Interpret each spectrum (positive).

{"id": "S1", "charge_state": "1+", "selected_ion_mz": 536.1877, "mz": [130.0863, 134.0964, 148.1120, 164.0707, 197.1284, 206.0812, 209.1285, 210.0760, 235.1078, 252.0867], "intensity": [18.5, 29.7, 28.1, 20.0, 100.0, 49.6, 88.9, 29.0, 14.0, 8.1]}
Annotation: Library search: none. Tentative formulas, best first: C24H30N3O11+ 0.21. Fragments with one fitting formula: 148.1120 C10H14N+, 134.0964 C9H12N+, 130.0863 C6H12NO2+. Elutes at 120 s.

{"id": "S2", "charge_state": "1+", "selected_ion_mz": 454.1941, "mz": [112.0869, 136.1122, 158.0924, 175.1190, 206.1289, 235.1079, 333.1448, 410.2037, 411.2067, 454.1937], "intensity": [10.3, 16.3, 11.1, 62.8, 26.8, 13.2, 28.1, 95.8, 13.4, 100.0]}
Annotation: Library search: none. No formula scored well. Mass differences fit CO2 to 410.2037. Fragments with one fitting formula: 158.0924 C6H12N3O2+, 136.1122 C9H14N+, 112.0869 C5H10N3+. Elutes at 122 s.

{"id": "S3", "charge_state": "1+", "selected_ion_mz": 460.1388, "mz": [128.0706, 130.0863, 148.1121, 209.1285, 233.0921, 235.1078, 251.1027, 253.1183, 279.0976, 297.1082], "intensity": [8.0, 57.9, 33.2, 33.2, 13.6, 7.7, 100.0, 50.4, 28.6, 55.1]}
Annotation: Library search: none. Tentative formulas, best first: C18H26N3O9S+ 0.84. The first would be C18H25N3O9S as [M+H]+. Assuming C18H26N3O9S+: assigned ions: 297.1082 C13H17N2O6+, 279.0976 C13H15N2O5+, 253.1183 C12H17N2O4+, 251.1027 C12H15N2O4+, 235.1078 C12H15N2O3+, 233.0921 C12H13N2O3+, 209.1285 C11H17N2O2+, 148.1121 C10H14N+, 130.0863 C6H12NO2+, 128.0706 C6H10NO2+. Elutes at 127 s.

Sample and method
Species: Actinobacteria bacterium OV320
Mass spectrometer: Q Exactive
Material: culture supernatant
Extract: methanol-water (1:1)
Method: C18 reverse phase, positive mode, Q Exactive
Medium: R2A
Strain: Actinobacteria bacterium OV320
Dataset: Populus trees 153 microbial isolates
Keywords: Populus tree, Plant-microbiome
Accession: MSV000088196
